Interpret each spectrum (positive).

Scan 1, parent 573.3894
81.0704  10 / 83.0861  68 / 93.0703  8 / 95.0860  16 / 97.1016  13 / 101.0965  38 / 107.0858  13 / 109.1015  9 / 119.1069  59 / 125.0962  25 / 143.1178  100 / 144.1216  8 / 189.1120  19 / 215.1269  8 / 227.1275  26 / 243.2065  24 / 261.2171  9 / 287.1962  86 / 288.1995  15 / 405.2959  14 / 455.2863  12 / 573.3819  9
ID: The ion at 287.1962 would be the monomer if this is a proton-bound dimer. Tentative formulas, best first: C33H53N2O6+ (score 0.69, explains 90%). Assuming C33H53N2O6+: main product ions: 405.2959 C20H41N2O6+, 287.1962 C14H27N2O4+, 261.2171 C13H29N2O3+, 243.2065 C13H27N2O2+, 227.1275 C12H19O4+, 189.1120 C9H17O4+, 143.1178 C7H15N2O+, 119.1069 C6H15O2+, 109.1015 C8H13+, 107.0858 C8H11+, 101.0965 C6H13O+, 97.1016 C7H13+, 95.0860 C7H11+, 93.0703 C7H9+, 83.0861 C6H11+, 81.0704 C6H9+. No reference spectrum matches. Eluted at 4.9 min.

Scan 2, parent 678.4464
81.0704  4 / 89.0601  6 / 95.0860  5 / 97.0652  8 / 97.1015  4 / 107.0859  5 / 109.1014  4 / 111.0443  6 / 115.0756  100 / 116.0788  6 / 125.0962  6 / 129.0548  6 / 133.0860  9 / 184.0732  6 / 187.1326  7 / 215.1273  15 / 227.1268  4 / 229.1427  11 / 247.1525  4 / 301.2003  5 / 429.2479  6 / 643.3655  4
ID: Low-mass fragments fit 133.0860 C6H13O3+, 129.0548 C6H9O3+, 115.0756 C6H11O2+, 111.0443 C6H7O2+, 107.0859 C8H11+, 97.0652 C6H9O+, 95.0860 C7H11+, 89.0601 C4H9O2+. Tentative formulas, best first: C40H60N3O6+ (score 0.17, explains 91%). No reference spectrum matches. Eluted at 5.1 min.

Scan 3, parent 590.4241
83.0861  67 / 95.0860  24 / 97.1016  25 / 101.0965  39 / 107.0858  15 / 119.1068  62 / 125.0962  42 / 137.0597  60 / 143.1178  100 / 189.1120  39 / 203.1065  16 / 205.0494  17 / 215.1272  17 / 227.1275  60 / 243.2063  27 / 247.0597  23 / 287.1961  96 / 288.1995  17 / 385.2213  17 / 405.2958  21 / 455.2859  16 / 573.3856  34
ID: Low-mass fragments fit 143.1178 C7H15N2O+, 119.1068 C6H15O2+, 107.0858 C8H11+, 101.0965 C6H13O+, 97.1016 C7H13+, 95.0860 C7H11+, 83.0861 C6H11+. No formula scored well. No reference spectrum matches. Eluted at 4.9 min.

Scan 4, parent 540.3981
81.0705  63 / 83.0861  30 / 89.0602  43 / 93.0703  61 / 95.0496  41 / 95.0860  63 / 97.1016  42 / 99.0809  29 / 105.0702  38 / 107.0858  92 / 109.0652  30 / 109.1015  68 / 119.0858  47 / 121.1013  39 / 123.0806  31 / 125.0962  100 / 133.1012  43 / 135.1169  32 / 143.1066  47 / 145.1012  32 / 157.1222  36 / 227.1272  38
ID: Low-mass fragments fit 157.1222 C9H17O2+, 145.1012 C11H13+, 143.1066 C8H15O2+, 135.1169 C10H15+, 133.1012 C10H13+, 121.1013 C9H13+, 119.0858 C9H11+, 109.1015 C8H13+, 109.0652 C7H9O+, 107.0858 C8H11+, 105.0702 C8H9+, 99.0809 C6H11O+, 97.1016 C7H13+, 95.0860 C7H11+, 95.0496 C6H7O+, 93.0703 C7H9+, 89.0602 C4H9O2+, 83.0861 C6H11+, 81.0705 C6H9+. No formula scored well. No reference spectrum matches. Eluted at 5.2 min.

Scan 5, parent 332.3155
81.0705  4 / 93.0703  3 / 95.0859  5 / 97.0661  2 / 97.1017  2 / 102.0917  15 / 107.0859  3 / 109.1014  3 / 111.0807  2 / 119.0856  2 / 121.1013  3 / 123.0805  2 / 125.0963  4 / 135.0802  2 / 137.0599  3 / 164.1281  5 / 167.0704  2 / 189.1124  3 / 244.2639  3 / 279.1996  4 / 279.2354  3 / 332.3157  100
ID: Ion formula probably C19H42NO3+. Estimated probability 0.61. Eluted at 4.5 min.
Peak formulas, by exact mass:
- 332.3157 = C19H42NO3+ precursor
- 244.2639 = C15H34NO+ (C4H8O2 lost)
- 164.1281 = C7H18NO3+ (C12H24 lost)
- 121.1013 = C9H13+
- 119.0856 = C9H11+
- 111.0807 = C7H11O+
- 109.1014 = C8H13+
- 107.0859 = C8H11+
- 102.0917 = C5H12NO+
- 97.1017 = C7H13+
- 95.0859 = C7H11+
- 93.0703 = C7H9+
- 81.0705 = C6H9+

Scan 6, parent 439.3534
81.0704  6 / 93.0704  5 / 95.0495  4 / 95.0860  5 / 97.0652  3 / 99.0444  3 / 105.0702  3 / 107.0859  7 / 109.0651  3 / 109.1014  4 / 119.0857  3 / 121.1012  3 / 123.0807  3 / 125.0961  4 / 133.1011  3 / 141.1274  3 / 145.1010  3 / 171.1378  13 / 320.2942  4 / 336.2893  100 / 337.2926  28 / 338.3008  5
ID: Low-mass fragments fit 107.0859 C8H11+, 95.0860 C7H11+, 93.0704 C7H9+, 81.0704 C6H9+. Tentative formulas, best first: C25H47N2O4+ (score 0.22, explains 86%). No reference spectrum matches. Eluted at 4.7 min.

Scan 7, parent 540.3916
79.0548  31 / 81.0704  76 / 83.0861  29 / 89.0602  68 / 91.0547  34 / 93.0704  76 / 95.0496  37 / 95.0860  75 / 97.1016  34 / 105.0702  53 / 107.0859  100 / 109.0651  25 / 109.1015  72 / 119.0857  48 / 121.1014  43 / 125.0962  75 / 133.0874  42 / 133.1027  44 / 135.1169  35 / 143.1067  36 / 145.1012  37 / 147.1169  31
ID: Low-mass fragments fit 147.1169 C11H15+, 145.1012 C11H13+, 143.1067 C8H15O2+, 135.1169 C10H15+, 121.1014 C9H13+, 119.0857 C9H11+, 109.1015 C8H13+, 109.0651 C7H9O+, 107.0859 C8H11+, 105.0702 C8H9+, 97.1016 C7H13+, 95.0860 C7H11+, 95.0496 C6H7O+, 93.0704 C7H9+, 91.0547 C7H7+, 89.0602 C4H9O2+, 83.0861 C6H11+, 81.0704 C6H9+, 79.0548 C6H7+. Tentative formulas, best first: C27H58NO7S+ (score 0.13, explains 91%). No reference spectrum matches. Eluted at 5.3 min.

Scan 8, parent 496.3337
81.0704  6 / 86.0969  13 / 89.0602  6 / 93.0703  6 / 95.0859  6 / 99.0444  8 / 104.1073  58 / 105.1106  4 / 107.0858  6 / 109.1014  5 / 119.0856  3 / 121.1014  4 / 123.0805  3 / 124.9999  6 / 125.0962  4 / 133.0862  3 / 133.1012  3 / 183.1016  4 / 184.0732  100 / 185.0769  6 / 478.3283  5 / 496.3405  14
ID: Low-mass fragments fit 109.1014 C8H13+, 107.0858 C8H11+, 104.1073 C5H14NO+, 99.0444 C5H7O2+, 95.0859 C7H11+, 93.0703 C7H9+, 89.0602 C4H9O2+, 86.0969 C5H12N+, 81.0704 C6H9+. No formula scored well. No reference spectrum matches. Eluted at 5.2 min.

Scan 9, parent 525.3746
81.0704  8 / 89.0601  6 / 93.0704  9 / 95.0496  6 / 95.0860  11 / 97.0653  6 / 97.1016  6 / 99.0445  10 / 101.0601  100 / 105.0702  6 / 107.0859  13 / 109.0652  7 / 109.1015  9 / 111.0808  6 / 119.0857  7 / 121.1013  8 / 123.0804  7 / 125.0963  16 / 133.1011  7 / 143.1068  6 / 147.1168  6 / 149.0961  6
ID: Low-mass fragments fit 149.0961 C10H13O+, 147.1168 C11H15+, 143.1068 C8H15O2+, 133.1011 C10H13+, 121.1013 C9H13+, 119.0857 C9H11+, 111.0808 C7H11O+, 109.1015 C8H13+, 109.0652 C7H9O+, 107.0859 C8H11+, 105.0702 C8H9+, 101.0601 C5H9O2+, 99.0445 C5H7O2+, 97.1016 C7H13+, 97.0653 C6H9O+, 95.0860 C7H11+, 95.0496 C6H7O+, 93.0704 C7H9+, 89.0601 C4H9O2+, 81.0704 C6H9+. Tentative formulas, best first: C28H54NaO7+ (score 0.15, explains 100%). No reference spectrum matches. Eluted at 4.7 min.

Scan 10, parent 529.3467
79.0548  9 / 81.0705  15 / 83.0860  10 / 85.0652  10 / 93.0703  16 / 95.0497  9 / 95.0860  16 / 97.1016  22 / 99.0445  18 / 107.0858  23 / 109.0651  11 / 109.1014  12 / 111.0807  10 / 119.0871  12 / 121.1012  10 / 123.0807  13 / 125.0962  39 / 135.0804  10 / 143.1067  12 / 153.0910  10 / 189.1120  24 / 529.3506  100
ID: Low-mass fragments fit 143.1067 C8H15O2+, 121.1012 C9H13+, 111.0807 C7H11O+, 109.1014 C8H13+, 109.0651 C7H9O+, 107.0858 C8H11+, 99.0445 C5H7O2+, 97.1016 C7H13+, 95.0860 C7H11+, 95.0497 C6H7O+, 93.0703 C7H9+, 85.0652 C5H9O+, 83.0860 C6H11+, 81.0705 C6H9+, 79.0548 C6H7+. Tentative formulas, best first: C27H49N2O8+ (score 0.23, explains 96%). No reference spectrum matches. Eluted at 4.7 min.

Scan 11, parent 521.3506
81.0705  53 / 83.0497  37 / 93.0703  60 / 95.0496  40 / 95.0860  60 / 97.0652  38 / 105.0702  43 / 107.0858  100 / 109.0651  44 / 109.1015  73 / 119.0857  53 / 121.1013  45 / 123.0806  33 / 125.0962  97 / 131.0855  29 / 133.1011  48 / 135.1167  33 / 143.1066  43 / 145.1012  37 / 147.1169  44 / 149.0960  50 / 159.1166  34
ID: Low-mass fragments fit 159.1166 C12H15+, 149.0960 C10H13O+, 147.1169 C11H15+, 145.1012 C11H13+, 143.1066 C8H15O2+, 135.1167 C10H15+, 133.1011 C10H13+, 131.0855 C10H11+, 121.1013 C9H13+, 119.0857 C9H11+, 109.1015 C8H13+, 109.0651 C7H9O+, 107.0858 C8H11+, 105.0702 C8H9+, 97.0652 C6H9O+, 95.0860 C7H11+, 95.0496 C6H7O+, 93.0703 C7H9+, 83.0497 C5H7O+, 81.0705 C6H9+. Tentative formulas, best first: C27H53O7S+ (score 0.14, explains 100%). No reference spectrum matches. Eluted at 5.0 min.

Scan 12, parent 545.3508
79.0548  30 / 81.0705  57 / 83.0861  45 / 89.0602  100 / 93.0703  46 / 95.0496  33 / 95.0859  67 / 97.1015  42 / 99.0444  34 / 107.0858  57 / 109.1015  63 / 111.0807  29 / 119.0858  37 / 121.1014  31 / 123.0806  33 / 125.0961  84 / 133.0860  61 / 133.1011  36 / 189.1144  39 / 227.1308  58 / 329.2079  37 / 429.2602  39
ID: Low-mass fragments fit 133.1011 C10H13+, 133.0860 C6H13O3+, 121.1014 C9H13+, 119.0858 C9H11+, 111.0807 C7H11O+, 109.1015 C8H13+, 107.0858 C8H11+, 99.0444 C5H7O2+, 97.1015 C7H13+, 95.0859 C7H11+, 95.0496 C6H7O+, 93.0703 C7H9+, 89.0602 C4H9O2+, 83.0861 C6H11+, 81.0705 C6H9+, 79.0548 C6H7+. No formula scored well. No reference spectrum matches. Eluted at 5.2 min.

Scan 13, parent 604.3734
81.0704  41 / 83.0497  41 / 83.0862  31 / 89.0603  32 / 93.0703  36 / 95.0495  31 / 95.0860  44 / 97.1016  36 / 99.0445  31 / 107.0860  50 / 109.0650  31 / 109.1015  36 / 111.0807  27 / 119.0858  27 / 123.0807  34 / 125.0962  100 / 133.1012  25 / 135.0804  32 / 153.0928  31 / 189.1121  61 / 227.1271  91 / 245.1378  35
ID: Low-mass fragments fit 133.1012 C10H13+, 119.0858 C9H11+, 111.0807 C7H11O+, 109.1015 C8H13+, 109.0650 C7H9O+, 107.0860 C8H11+, 99.0445 C5H7O2+, 97.1016 C7H13+, 95.0860 C7H11+, 95.0495 C6H7O+, 93.0703 C7H9+, 89.0603 C4H9O2+, 83.0862 C6H11+, 83.0497 C5H7O+, 81.0704 C6H9+. No formula scored well. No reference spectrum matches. Eluted at 4.5 min.

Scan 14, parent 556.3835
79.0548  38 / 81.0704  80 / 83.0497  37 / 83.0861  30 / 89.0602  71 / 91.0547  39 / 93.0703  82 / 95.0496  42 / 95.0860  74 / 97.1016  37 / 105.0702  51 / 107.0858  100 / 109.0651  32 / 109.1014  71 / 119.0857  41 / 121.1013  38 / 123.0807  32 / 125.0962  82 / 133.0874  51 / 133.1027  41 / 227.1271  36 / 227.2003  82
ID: Tentative formulas, best first: C30H54NO8+ (score 0.72, explains 87%). Assuming C30H54NO8+: peaks explained: 227.2003 C14H27O2+, 227.1271 C12H19O4+, 121.1013 C9H13+, 119.0857 C9H11+, 109.1014 C8H13+, 109.0651 C7H9O+, 107.0858 C8H11+, 105.0702 C8H9+, 97.1016 C7H13+, 95.0860 C7H11+, 95.0496 C6H7O+, 93.0703 C7H9+, 91.0547 C7H7+, 83.0861 C6H11+, 83.0497 C5H7O+, 81.0704 C6H9+, 79.0548 C6H7+. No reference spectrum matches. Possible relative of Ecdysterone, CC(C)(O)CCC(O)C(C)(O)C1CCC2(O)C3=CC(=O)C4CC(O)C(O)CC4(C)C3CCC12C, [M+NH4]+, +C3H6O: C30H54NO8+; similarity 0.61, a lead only. Eluted at 5.3 min.

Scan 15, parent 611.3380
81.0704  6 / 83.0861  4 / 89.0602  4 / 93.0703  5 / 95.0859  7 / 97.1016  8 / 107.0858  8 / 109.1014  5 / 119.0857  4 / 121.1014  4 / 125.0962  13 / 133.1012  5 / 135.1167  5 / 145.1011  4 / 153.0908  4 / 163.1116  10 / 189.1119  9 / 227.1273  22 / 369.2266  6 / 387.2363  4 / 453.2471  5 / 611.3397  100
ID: Low-mass fragments fit 163.1116 C11H15O+, 145.1011 C11H13+, 135.1167 C10H15+, 133.1012 C10H13+, 121.1014 C9H13+, 119.0857 C9H11+, 109.1014 C8H13+, 107.0858 C8H11+, 97.1016 C7H13+, 95.0859 C7H11+, 93.0703 C7H9+, 89.0602 C4H9O2+, 83.0861 C6H11+, 81.0704 C6H9+. No formula scored well. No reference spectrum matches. Eluted at 5.0 min.

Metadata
Source given for the study: environmental samples
MS platform: Q Exactive
Study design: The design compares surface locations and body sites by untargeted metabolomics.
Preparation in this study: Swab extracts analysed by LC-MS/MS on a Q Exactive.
Material: car surface swab
Study: MS Human habitat Group 3
MassIVE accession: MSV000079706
